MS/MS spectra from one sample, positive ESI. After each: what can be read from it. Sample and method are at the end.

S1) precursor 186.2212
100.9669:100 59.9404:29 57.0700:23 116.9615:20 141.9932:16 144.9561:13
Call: Best ion formula, uncertain: C12H28N+. This scan alone may not settle the call. Some main peaks are unassigned, so the spectrum may be mixed. The spectrum may be mixed. It comes off at 1184 s. CE 50.

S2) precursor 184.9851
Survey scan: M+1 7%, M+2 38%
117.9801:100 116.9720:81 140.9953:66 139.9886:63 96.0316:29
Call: Likely inorganic or metal-containing ion. This scan alone may not settle the call. Estimated probability 0.78. It comes off at 1183 s. CE 50.

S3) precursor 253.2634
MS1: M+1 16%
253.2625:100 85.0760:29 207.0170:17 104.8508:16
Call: Best ion formula, uncertain: C16H33N2+. It comes off at 1185 s. CE 50.

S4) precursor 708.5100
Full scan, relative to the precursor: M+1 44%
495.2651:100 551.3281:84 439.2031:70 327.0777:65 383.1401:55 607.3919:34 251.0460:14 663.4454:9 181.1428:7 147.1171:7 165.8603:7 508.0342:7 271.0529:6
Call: Ranked ion formulas (unconfirmed): C44H71NO4P+ 0.41. It comes off at 1186 s. CE 50.

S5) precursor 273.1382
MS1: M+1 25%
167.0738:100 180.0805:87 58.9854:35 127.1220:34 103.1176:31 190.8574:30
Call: Ion formula C19H17N2+; adduct and structure open. This scan alone may not settle the call. It comes off at 1185 s. CE 50.

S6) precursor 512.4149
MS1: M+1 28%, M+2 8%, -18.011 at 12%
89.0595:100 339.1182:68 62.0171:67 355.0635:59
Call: Ion formula C26H58NO8+; adduct and structure open. This scan alone may not settle the call. Some main peaks are unassigned, so the spectrum may be mixed. It comes off at 1182 s. CE 50.

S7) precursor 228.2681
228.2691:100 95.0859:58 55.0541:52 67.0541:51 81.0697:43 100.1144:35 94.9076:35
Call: Best ion formula, uncertain: C15H34N+. The spectrum may be mixed. It comes off at 1180 s. CE 50.

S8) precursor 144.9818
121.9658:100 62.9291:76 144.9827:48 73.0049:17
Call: Likely inorganic or metal-containing ion. This scan alone may not settle the call. Estimated probability 0.78. It comes off at 1180 s. CE 50.

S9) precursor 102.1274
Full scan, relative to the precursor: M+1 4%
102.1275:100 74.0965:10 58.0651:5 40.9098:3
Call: C6H16N+; most likely C6H15N as [M+H]+. No structure assigned. Estimated probability 0.75. It comes off at 1181 s. CE 50.
Peak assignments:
  58.0651 = C3H8N+ (C3H8 lost)
  74.0965 = C4H12N+ (C2H4 lost)
  102.1275 = C6H16N+ (precursor)
Chance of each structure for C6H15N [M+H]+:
  Triethylamine, CCN(CC)CC (30%)
  hexylamine, CCCCCCN (10%)
  other (60%)

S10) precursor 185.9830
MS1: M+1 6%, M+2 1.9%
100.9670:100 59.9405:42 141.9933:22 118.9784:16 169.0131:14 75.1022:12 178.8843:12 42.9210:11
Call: Likely inorganic or metal-containing ion. Estimated probability 0.80. It comes off at 1187 s. CE 50.

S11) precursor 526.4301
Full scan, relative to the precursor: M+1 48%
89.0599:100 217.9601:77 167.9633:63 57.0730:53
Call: Best ion formula, uncertain: C27H60NO8+. This scan alone may not settle the call. Some main peaks are unassigned, so the spectrum may be mixed. It comes off at 1184 s. CE 50.

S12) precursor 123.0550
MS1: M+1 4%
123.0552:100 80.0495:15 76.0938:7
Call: C6H7N2O+; most likely C6H6N2O as [M+H]+. No structure assigned. This scan alone may not settle the call. Estimated probability 0.78. It comes off at 1183 s. CE 50.
Peak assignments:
  80.0495 = C5H6N+ (HNCO lost)
  123.0552 = C6H7N2O+ (precursor)
Chance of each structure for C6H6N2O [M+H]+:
  Nicotinamide, NC(=O)c1cccnc1 (45%)
  Isonicotinamide, NC(=O)c1ccncc1 (10%)
  other (45%)

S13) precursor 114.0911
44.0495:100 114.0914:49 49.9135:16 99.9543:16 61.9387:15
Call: C6H12NO+; most likely C6H11NO as [M+H]+. No structure assigned. Estimated probability 0.73. The spectrum may be mixed. It comes off at 1179 s. CE 50.
Peak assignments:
  44.0495 = C2H6N+ (C4H6O lost)
  114.0914 = C6H12NO+ (precursor)

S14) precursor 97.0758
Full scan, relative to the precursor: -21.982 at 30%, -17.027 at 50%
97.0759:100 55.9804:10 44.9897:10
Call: Best ion formula, uncertain: C5H9N2+. This scan alone may not settle the call. It comes off at 1186 s. CE 50.

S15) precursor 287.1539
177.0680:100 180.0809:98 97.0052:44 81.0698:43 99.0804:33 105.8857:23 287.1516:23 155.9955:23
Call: Unknown. The spectrum may be mixed. It comes off at 1182 s. CE 50.

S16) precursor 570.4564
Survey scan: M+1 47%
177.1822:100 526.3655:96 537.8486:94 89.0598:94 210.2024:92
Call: Best ion formula, uncertain: C29H64NO9+. This scan alone may not settle the call. Some main peaks are unassigned, so the spectrum may be mixed. It comes off at 1183 s. CE 50.

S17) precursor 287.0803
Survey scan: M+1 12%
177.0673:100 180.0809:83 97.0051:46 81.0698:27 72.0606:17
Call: C9H21O6P2+; most likely C9H20O6P2 as [M+H]+. No structure assigned. Estimated probability 0.73. It comes off at 1179 s. CE 50.
Peak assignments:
  81.0698 = C6H9+
  97.0051 = CH6O3P+
  177.0673 = C7H14O3P+
Chance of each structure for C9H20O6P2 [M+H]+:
  CCC1(COP(C)(=O)OC)COP(C)(=O)OC1 (31%)
  other (69%)

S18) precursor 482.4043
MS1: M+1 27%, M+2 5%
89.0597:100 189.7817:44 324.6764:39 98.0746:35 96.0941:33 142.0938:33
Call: Ion formula C25H56NO7+; adduct and structure open. This scan alone may not settle the call. Some main peaks are unassigned, so the spectrum may be mixed. It comes off at 1186 s. CE 50.

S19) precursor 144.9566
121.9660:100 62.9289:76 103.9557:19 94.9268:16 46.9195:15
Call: Likely inorganic or metal-containing ion. Estimated probability 0.65. The spectrum may be mixed. It comes off at 1187 s. CE 50.

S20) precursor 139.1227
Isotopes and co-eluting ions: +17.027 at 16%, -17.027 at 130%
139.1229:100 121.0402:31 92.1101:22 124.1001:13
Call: Best ion formula, uncertain: C8H15N2+. It comes off at 1182 s. CE 50.

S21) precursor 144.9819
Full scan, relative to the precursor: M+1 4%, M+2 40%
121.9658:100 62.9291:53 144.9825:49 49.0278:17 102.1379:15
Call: Likely inorganic or metal-containing ion. Estimated probability 0.65. It comes off at 1185 s. CE 50.

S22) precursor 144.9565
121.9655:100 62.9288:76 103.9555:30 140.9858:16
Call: Likely inorganic or metal-containing ion. Estimated probability 0.80. The spectrum may be mixed. It comes off at 1181 s. CE 50.

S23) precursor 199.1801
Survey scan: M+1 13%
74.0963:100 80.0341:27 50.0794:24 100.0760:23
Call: Best ion formula, uncertain: C11H23N2O+. Estimated probability 0.76. It comes off at 1184 s. CE 50.
Peak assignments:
  74.0963 = C4H12N+
  100.0760 = C5H10NO+ (C6H13N lost)
Chance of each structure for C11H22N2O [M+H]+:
  3-cyclohexyl-1,1-diethylurea, CCN(CC)C(=O)NC1CCCCC1 (26%)
  other (74%)

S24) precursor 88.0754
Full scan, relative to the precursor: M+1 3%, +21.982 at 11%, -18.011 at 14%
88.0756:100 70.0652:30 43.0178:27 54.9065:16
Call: C4H10NO+; most likely C4H9NO as [M+H]+. No structure assigned. Estimated probability 0.77. It comes off at 1184 s. CE 50.
Peak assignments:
  43.0178 = C2H3O+ (C2H7N lost)
  70.0652 = C4H8N+ (H2O lost)
  88.0756 = C4H10NO+ (precursor)
Chance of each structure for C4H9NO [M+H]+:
  2-(1-Aziridinyl)ethanol, OCCN1CC1 (25%)
  (1-methylaziridin-2-yl)methanol, CN1CC1CO (3%)
  3-aminobut-3-en-2-ol, C=C(N)C(C)O (3%)
  other (69%)

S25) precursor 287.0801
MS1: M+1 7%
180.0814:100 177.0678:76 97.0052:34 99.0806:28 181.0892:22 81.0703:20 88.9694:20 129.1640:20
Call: Best ion formula, uncertain: C9H21O6P2+. Estimated probability 0.70. It comes off at 1184 s. CE 50.
Peak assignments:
  81.0703 = C6H9+
  97.0052 = CH6O3P+
  99.0806 = C6H11O+
  129.1640 = C9H21+
  177.0678 = C7H14O3P+
Chance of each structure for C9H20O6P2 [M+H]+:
  CCC1(COP(C)(=O)OC)COP(C)(=O)OC1 (27%)
  other (73%)

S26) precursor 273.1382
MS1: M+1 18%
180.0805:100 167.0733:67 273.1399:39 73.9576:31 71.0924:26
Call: Best ion formula, uncertain: C19H17N2+. Estimated probability 0.79. It comes off at 1179 s. CE 50.
Peak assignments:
  167.0733 = C12H9N+•
  180.0805 = C13H10N+ (C6H7N lost)
  273.1399 = C19H17N2+ (precursor)
Chance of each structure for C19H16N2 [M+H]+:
  N,N'-diphenylbenzenecarboximidamide, c1ccc(N=C(Nc2ccccc2)c2ccccc2)cc1 (17%)
  N-(benzhydrylideneamino)aniline, c1ccc(NN=C(c2ccccc2)c2ccccc2)cc1 (4%)
  other (79%)

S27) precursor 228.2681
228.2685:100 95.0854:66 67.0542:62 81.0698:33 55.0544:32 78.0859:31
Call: Best ion formula, uncertain: C15H34N+. The spectrum may be mixed. It comes off at 1186 s. CE 50.

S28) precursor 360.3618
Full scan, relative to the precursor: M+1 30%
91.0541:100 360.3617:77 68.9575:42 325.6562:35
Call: Best ion formula, uncertain: C25H46N+. Estimated probability 0.89. It comes off at 1186 s. CE 50.
Peak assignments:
  91.0541 = C7H7+
  360.3617 = C25H46N+ (precursor)

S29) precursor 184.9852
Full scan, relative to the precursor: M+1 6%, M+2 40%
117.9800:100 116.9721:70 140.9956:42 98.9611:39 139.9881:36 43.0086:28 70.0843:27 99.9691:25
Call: Likely inorganic or metal-containing ion. Estimated probability 0.80. It comes off at 1187 s. CE 50.

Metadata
Mass spectrometer: Thermo Orbitrap Exploris 240
This injection: run type: blank
Title: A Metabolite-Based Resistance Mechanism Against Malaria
